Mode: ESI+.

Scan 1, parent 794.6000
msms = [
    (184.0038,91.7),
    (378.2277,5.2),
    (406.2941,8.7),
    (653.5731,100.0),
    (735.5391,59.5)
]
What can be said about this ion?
Ion formula probably C46H85NO7P+. A better scan would help confirm this. Eluted at 53.3 min.

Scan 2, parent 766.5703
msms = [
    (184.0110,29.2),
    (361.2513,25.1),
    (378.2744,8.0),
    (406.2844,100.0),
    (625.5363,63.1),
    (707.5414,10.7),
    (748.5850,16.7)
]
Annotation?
Ion formula probably C44H81NO7P+. A better scan would help confirm this. Eluted at 51.6 min.

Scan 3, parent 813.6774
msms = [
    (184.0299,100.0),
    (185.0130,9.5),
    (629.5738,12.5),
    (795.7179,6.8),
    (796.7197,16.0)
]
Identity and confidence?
Ion formula probably C47H94N2O6P+. A better scan would help confirm this. Eluted at 53.1 min.

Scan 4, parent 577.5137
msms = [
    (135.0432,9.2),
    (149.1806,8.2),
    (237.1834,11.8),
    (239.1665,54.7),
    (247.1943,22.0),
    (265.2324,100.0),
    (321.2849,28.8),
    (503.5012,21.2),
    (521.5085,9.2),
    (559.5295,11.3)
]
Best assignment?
Ion formula C37H69O4+; adduct and structure open. A better scan would help confirm this. Eluted at 52.4 min.

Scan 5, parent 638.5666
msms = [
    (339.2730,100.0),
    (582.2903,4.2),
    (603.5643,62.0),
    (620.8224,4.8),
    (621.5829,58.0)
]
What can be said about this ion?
Ion formula probably C39H76NO5+. A better scan would help confirm this. Eluted at 53.6 min.

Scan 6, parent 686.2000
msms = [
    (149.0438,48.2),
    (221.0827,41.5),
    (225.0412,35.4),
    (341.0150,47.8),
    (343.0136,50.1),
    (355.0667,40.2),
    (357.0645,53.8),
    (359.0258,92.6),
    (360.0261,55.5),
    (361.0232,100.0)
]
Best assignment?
Reads as siloxane background ion. Eluted at 51.6 min.

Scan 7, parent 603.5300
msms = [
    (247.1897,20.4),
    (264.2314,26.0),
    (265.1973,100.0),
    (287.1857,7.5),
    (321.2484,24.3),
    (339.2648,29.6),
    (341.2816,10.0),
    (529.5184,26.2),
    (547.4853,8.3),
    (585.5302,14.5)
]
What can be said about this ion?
Ion formula probably C39H71O4+. Eluted at 53.6 min.

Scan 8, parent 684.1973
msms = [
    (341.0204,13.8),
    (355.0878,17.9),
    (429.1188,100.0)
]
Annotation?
Reads as siloxane background ion. A better scan would help confirm this. Eluted at 51.6 min.

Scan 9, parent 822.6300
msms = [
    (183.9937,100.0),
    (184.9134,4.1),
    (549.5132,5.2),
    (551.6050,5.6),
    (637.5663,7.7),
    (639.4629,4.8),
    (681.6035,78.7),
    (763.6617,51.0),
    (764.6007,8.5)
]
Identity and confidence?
Ion formula probably C48H89NO7P+. Eluted at 53.8 min.

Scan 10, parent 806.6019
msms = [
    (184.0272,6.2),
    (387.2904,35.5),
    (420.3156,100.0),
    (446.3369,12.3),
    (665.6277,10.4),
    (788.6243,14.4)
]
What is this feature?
Ion formula probably C47H85NO7P+. A better scan would help confirm this. Eluted at 54.0 min.

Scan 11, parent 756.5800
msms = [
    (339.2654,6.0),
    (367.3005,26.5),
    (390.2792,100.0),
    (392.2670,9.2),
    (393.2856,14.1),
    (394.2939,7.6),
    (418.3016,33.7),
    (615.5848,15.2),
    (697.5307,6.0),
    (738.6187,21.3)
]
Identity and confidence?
Ion formula probably C43H83NO7P+. A better scan would help confirm this. Eluted at 52.6 min.

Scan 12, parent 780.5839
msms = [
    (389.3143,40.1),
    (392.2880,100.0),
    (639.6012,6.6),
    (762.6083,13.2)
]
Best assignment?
Ion formula probably C45H83NO7P+. Class: Glycerophospholipids. Eluted at 52.3 min.

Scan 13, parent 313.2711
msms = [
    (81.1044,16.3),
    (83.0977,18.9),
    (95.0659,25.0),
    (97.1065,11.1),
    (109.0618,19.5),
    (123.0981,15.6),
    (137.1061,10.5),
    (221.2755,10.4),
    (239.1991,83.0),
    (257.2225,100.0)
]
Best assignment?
Ion formula probably C19H37O3+. A better scan would help confirm this. Some main peaks are unassigned, so the spectrum may be mixed. Eluted at 53.7 min.

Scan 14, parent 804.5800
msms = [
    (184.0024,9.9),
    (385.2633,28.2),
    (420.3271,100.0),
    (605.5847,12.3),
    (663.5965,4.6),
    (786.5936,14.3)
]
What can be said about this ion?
Ion formula probably C47H83NO7P+. A better scan would help confirm this. Eluted at 52.6 min.

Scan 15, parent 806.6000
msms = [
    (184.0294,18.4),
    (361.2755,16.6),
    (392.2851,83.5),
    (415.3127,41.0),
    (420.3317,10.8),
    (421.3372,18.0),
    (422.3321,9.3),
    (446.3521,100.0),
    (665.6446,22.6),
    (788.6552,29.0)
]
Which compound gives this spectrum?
Ion formula probably C47H85NO7P+. Eluted at 53.0 min.

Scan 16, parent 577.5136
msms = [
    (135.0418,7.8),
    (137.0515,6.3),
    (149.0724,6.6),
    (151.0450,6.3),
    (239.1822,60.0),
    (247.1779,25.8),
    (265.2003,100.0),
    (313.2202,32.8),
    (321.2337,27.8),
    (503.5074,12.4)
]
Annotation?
Ion formula C37H69O4+; adduct and structure open. A better scan would help confirm this. Eluted at 53.4 min.

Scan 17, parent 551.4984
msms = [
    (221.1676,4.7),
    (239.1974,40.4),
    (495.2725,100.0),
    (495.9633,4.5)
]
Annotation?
Ion formula C35H67O4+; adduct and structure open. A better scan would help confirm this. Eluted at 53.6 min.

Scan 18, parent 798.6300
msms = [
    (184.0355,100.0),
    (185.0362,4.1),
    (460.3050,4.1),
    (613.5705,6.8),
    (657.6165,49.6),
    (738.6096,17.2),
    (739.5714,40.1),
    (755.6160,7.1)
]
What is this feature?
Ion formula probably C46H89NO7P+. Eluted at 53.9 min.

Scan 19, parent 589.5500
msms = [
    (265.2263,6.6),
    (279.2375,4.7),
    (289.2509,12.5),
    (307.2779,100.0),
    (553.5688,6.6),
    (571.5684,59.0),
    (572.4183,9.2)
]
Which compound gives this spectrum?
Ion formula C39H73O3+; adduct and structure open. A better scan would help confirm this. Some main peaks are unassigned, so the spectrum may be mixed. Eluted at 53.3 min.

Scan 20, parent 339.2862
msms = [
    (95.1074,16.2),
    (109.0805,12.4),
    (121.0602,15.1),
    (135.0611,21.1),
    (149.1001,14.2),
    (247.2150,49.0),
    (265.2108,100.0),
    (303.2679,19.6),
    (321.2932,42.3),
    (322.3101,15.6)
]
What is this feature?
Ion formula probably C21H39O3+. A better scan would help confirm this. Some main peaks are unassigned, so the spectrum may be mixed. Eluted at 53.5 min.

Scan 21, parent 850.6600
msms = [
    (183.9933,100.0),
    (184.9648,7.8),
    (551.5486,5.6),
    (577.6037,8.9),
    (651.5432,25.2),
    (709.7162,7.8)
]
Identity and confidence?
A weak lead: PC 42:3, C50H94NO8P, [M+H-H2O]+. A better scan would help confirm this. Eluted at 52.9 min.

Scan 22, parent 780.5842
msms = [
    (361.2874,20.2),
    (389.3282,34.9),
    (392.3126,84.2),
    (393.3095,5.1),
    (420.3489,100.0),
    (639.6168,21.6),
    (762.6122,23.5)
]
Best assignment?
Assigned ions: 393.3095 C21H46O4P+, 392.3126 C24H42NO3+, 361.2874 C27H37+. Ion formula probably C45H83NO7P+. Eluted at 53.4 min.

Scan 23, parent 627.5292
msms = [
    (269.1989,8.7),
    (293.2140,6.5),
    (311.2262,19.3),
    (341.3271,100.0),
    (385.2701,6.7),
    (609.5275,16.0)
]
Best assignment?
Ion formula C41H71O4+; adduct and structure open. A better scan would help confirm this. Some main peaks are unassigned, so the spectrum may be mixed. Eluted at 52.7 min.

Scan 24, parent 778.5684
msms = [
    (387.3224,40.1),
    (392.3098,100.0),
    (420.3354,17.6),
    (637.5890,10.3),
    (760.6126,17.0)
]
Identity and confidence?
Ion formula C45H81NO7P+; adduct and structure open. A better scan would help confirm this. Eluted at 51.4 min.

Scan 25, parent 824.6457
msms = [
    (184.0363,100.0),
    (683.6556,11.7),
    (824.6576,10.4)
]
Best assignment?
Likely formula C48H90NO7P ([M+H]+, ion C48H91NO7P+). Class: Glycerophospholipids. A better scan would help confirm this. Eluted at 53.9 min.

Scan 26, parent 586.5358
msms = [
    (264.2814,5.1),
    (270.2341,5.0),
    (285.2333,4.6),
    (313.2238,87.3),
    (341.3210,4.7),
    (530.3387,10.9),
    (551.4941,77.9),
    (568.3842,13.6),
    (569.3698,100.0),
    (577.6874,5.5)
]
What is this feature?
Ion formula probably C35H72NO5+. Eluted at 53.7 min.

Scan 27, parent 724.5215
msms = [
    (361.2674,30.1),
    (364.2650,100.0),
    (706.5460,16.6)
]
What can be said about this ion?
Ion formula probably C41H75NO7P+. Eluted at 51.3 min.

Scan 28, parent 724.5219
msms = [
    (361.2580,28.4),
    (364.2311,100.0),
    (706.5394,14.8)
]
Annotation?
Ion formula probably C41H75NO7P+. A better scan would help confirm this. Eluted at 53.7 min.

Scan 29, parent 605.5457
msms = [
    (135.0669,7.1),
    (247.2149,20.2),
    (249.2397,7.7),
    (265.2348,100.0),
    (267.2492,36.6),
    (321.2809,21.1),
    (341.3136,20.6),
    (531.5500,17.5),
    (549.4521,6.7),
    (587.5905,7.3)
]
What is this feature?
Ion formula C39H73O4+; adduct and structure open. A better scan would help confirm this. Eluted at 52.3 min.

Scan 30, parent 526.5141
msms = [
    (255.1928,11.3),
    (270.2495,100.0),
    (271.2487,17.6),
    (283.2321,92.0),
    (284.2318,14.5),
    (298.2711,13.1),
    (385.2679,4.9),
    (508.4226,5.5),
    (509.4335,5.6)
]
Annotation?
Ion formula C33H68NO3+; adduct and structure open. A better scan would help confirm this. Eluted at 52.6 min.

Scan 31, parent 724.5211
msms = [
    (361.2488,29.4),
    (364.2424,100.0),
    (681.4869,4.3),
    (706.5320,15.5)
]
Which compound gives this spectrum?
Ion formula probably C41H75NO7P+. A better scan would help confirm this. Eluted at 52.4 min.

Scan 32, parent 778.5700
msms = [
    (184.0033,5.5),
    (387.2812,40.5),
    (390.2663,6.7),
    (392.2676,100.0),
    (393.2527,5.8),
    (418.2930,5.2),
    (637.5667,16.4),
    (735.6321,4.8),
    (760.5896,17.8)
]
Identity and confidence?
Ion formula probably C45H81NO7P+. Eluted at 54.1 min.

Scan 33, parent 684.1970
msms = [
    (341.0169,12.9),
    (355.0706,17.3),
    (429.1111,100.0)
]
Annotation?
Reads as siloxane background ion. A better scan would help confirm this. Eluted at 52.7 min.

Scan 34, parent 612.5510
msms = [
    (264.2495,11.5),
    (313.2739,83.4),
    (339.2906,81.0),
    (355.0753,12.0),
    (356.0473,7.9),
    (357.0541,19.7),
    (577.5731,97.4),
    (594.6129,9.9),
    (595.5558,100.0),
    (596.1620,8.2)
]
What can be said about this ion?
Ion formula C37H74NO5+; adduct and structure open. Eluted at 53.3 min.

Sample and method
Source: Homo sapiens
Mass spectrometer: LTQ Orbitrap Velos
Preparation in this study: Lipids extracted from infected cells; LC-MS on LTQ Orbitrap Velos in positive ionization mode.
Run details: strain: 2B4; dose: MOI 5; treatment: mock infection; material: cells; time: 0 h post-infection; method: lipidomics, positive ionization, LTQ Orbitrap Velos
Study: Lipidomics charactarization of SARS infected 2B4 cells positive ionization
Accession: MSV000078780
